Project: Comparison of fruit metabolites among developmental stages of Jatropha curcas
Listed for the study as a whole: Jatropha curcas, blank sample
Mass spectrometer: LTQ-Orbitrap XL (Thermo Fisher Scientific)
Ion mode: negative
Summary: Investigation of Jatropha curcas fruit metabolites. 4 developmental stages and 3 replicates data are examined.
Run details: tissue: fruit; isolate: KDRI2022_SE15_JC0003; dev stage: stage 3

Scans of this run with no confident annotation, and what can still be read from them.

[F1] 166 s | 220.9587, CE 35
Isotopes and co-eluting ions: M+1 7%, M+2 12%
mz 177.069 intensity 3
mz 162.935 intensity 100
Tentatively 2,4-Dichlorophenoxyacetic acid, O=C(O)COc1ccc(Cl)cc1Cl (C8H6Cl2O3, [M-H]-). What was isolated is the M+2 isotope of that ion. Confidence 0.61.

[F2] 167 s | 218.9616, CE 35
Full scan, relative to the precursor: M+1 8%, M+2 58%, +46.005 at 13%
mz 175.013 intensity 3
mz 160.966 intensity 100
Ion formula probably C8H5Cl2O3-. Some main peaks are unassigned, so the spectrum may be mixed.

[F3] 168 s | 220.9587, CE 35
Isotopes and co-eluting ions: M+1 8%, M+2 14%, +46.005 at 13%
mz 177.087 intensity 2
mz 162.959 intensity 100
Ion formula C8H5Cl2O3-; adduct and structure open. What was isolated is the M+2 isotope of that ion.

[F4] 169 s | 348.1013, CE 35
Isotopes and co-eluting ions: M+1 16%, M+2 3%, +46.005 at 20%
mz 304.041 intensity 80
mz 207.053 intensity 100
[M-H]- of C16H19N3O4S; a weak lead is Ampicillin, CC1(C)SC2C(NC(=O)C(N)c3ccccc3)C(=O)N2C1C(=O)O or something close to it. A better scan would help confirm this. Confidence 0.56.
Structure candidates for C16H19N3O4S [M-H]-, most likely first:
  Ampicillin, CC1(C)SC2C(NC(=O)C(N)c3ccccc3)C(=O)N2C1C(=O)O: 56%
  CC1(C)SC2CN(NC(=O)Cc3ccccc3)C(=O)N2C1C(=O)O: 6%
  Penicillin T, CC1(C)SC2C(NC(=O)Cc3ccc(N)cc3)C(=O)N2C1C(=O)O: 6%
  cephradine, CC1=C(C(=O)O)N2C(=O)C(NC(=O)C(N)C3=CCC=CC3)C2SC1: 4%
  something else: 28%
Peak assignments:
  304.041 = C13H10N3O4S- (loss of C3H8)

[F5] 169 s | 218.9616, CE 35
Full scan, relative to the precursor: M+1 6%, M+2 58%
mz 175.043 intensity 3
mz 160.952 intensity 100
Tentatively 2,4-Dichlorophenoxyacetic acid, O=C(O)COc1ccc(Cl)cc1Cl (C8H6Cl2O3, [M-H]-). Some main peaks are unassigned, so the spectrum may be mixed.

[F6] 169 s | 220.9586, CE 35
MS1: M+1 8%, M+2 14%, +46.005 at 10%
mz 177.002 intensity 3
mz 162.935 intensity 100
Tentatively 2,4-Dichlorophenoxyacetic acid, O=C(O)COc1ccc(Cl)cc1Cl (C8H6Cl2O3, [M-H]-). What was isolated is the M+2 isotope of that ion. Confidence 0.60.

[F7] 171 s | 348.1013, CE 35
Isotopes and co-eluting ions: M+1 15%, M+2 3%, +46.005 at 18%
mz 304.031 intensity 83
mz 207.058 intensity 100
[M-H]- of C16H19N3O4S; a weak lead is Ampicillin, CC1(C)SC2C(NC(=O)C(N)c3ccccc3)C(=O)N2C1C(=O)O or something close to it. A better scan would help confirm this. Confidence 0.56.
Structure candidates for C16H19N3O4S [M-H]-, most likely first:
  Ampicillin, CC1(C)SC2C(NC(=O)C(N)c3ccccc3)C(=O)N2C1C(=O)O: 56%
  CC1(C)SC2CN(NC(=O)Cc3ccccc3)C(=O)N2C1C(=O)O: 6%
  Penicillin T, CC1(C)SC2C(NC(=O)Cc3ccc(N)cc3)C(=O)N2C1C(=O)O: 6%
  cephradine, CC1=C(C(=O)O)N2C(=O)C(NC(=O)C(N)C3=CCC=CC3)C2SC1: 4%
  something else: 28%

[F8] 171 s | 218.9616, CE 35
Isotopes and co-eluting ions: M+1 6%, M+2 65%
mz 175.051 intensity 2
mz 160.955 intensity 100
[M-H]- of C8H6Cl2O3; a weak lead is 2,4-Dichlorophenoxyacetic acid, O=C(O)COc1ccc(Cl)cc1Cl or something close to it. Class: Benzene and substituted derivatives. Confidence 0.66.
Structure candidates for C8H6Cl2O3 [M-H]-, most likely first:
  2,4-Dichlorophenoxyacetic acid, O=C(O)COc1ccc(Cl)cc1Cl: 33%
  3,4-dichlorophenoxyacetic acid, O=C(O)COc1ccc(Cl)c(Cl)c1: 4%
  something else: 63%
Peak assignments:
  160.955 = C6H3Cl2O- (loss of C2H2O2)

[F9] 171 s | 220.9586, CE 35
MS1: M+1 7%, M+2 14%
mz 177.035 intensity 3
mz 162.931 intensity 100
Ion formula C8H5Cl2O3-; adduct and structure open. What was isolated is the M+2 isotope of that ion.

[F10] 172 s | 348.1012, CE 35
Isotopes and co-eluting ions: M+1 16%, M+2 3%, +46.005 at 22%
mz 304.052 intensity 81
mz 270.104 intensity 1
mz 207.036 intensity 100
[M-H]- of C16H19N3O4S; a weak lead is Ampicillin, CC1(C)SC2C(NC(=O)C(N)c3ccccc3)C(=O)N2C1C(=O)O or something close to it. A better scan would help confirm this. Confidence 0.56.
Structure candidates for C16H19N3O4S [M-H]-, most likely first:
  Ampicillin, CC1(C)SC2C(NC(=O)C(N)c3ccccc3)C(=O)N2C1C(=O)O: 56%
  CC1(C)SC2CN(NC(=O)Cc3ccccc3)C(=O)N2C1C(=O)O: 6%
  Penicillin T, CC1(C)SC2C(NC(=O)Cc3ccc(N)cc3)C(=O)N2C1C(=O)O: 6%
  cephradine, CC1=C(C(=O)O)N2C(=O)C(NC(=O)C(N)C3=CCC=CC3)C2SC1: 4%
  something else: 28%

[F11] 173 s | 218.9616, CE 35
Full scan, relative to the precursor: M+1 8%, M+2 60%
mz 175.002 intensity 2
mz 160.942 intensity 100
Ion formula C8H5Cl2O3-; adduct and structure open. A better scan would help confirm this. Some main peaks are unassigned, so the spectrum may be mixed.

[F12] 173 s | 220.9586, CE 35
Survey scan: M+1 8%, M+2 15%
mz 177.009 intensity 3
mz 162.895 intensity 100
Ion formula probably C8H5Cl2O3-. What was isolated is the M+2 isotope of that ion.

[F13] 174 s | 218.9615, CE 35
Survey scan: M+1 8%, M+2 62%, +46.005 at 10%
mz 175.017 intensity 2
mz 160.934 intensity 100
Ion formula probably C8H5Cl2O3-. Some main peaks are unassigned, so the spectrum may be mixed.

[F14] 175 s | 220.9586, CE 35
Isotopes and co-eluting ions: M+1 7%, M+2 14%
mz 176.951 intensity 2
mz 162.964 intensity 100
Ion formula probably C8H5Cl2O3-. What was isolated is the M+2 isotope of that ion.

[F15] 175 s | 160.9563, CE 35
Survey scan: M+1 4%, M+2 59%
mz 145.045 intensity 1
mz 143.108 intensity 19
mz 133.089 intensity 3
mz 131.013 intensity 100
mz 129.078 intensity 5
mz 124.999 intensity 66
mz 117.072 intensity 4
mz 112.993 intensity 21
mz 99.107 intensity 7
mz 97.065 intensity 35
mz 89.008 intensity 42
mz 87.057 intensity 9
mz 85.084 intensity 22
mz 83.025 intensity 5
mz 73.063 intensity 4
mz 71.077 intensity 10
Ion formula probably C6H3Cl2O-. Possibly formed in the source. Some main peaks are unassigned, so the spectrum may be mixed.

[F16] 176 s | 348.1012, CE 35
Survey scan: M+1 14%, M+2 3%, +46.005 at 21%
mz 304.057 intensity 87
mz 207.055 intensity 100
[M-H]- of C16H19N3O4S; a weak lead is Ampicillin, CC1(C)SC2C(NC(=O)C(N)c3ccccc3)C(=O)N2C1C(=O)O or something close to it. A better scan would help confirm this. Confidence 0.56.
Structure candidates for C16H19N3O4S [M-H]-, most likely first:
  Ampicillin, CC1(C)SC2C(NC(=O)C(N)c3ccccc3)C(=O)N2C1C(=O)O: 56%
  CC1(C)SC2CN(NC(=O)Cc3ccccc3)C(=O)N2C1C(=O)O: 6%
  Penicillin T, CC1(C)SC2C(NC(=O)Cc3ccc(N)cc3)C(=O)N2C1C(=O)O: 6%
  cephradine, CC1=C(C(=O)O)N2C(=O)C(NC(=O)C(N)C3=CCC=CC3)C2SC1: 4%
  something else: 28%
Peak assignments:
  207.055 = C13H7N2O-

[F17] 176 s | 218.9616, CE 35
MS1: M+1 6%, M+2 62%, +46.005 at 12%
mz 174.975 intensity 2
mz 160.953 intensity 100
Tentatively 2,4-Dichlorophenoxyacetic acid, O=C(O)COc1ccc(Cl)cc1Cl (C8H6Cl2O3, [M-H]-). Some main peaks are unassigned, so the spectrum may be mixed.

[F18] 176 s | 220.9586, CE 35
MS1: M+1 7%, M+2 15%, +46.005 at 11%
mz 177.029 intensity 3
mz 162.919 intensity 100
Ion formula C8H5Cl2O3-; adduct and structure open. What was isolated is the M+2 isotope of that ion.

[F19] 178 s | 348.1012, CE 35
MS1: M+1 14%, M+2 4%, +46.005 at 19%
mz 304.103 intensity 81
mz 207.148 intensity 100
Ion formula probably C16H18N3O4S-. A better scan would help confirm this. Some main peaks are unassigned, so the spectrum may be mixed.

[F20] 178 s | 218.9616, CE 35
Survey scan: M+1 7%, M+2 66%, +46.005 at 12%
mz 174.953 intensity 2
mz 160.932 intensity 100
Ion formula probably C8H5Cl2O3-. Some main peaks are unassigned, so the spectrum may be mixed.

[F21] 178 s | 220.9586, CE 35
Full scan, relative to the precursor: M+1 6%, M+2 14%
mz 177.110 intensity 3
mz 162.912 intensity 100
Ion formula probably C8H5Cl2O3-. What was isolated is the M+2 isotope of that ion.

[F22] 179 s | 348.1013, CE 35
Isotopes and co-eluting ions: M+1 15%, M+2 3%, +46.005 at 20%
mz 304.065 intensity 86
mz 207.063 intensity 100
[M-H]- of C16H19N3O4S; a weak lead is Ampicillin, CC1(C)SC2C(NC(=O)C(N)c3ccccc3)C(=O)N2C1C(=O)O or something close to it. A better scan would help confirm this. Confidence 0.56.
Structure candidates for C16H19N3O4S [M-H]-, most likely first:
  Ampicillin, CC1(C)SC2C(NC(=O)C(N)c3ccccc3)C(=O)N2C1C(=O)O: 56%
  CC1(C)SC2CN(NC(=O)Cc3ccccc3)C(=O)N2C1C(=O)O: 6%
  Penicillin T, CC1(C)SC2C(NC(=O)Cc3ccc(N)cc3)C(=O)N2C1C(=O)O: 6%
  cephradine, CC1=C(C(=O)O)N2C(=O)C(NC(=O)C(N)C3=CCC=CC3)C2SC1: 4%
  something else: 28%
Peak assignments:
  304.065 = C15H14NO4S- (loss of CH4N2)

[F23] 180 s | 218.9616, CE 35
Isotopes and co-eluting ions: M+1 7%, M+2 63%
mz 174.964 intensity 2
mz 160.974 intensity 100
Ion formula probably C8H5Cl2O3-. A better scan would help confirm this. Some main peaks are unassigned, so the spectrum may be mixed.

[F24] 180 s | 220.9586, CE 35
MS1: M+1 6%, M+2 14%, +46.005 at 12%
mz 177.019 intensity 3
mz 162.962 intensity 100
Ion formula C8H5Cl2O3-; adduct and structure open. What was isolated is the M+2 isotope of that ion.

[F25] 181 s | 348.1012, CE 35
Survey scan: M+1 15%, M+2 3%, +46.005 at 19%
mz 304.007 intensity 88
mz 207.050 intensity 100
[M-H]- of C16H19N3O4S; a weak lead is Ampicillin, CC1(C)SC2C(NC(=O)C(N)c3ccccc3)C(=O)N2C1C(=O)O or something close to it. A better scan would help confirm this. Confidence 0.56.
Structure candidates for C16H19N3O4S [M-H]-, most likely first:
  Ampicillin, CC1(C)SC2C(NC(=O)C(N)c3ccccc3)C(=O)N2C1C(=O)O: 56%
  CC1(C)SC2CN(NC(=O)Cc3ccccc3)C(=O)N2C1C(=O)O: 6%
  Penicillin T, CC1(C)SC2C(NC(=O)Cc3ccc(N)cc3)C(=O)N2C1C(=O)O: 6%
  cephradine, CC1=C(C(=O)O)N2C(=O)C(NC(=O)C(N)C3=CCC=CC3)C2SC1: 4%
  something else: 28%
Peak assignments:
  207.050 = C11H11O2S-
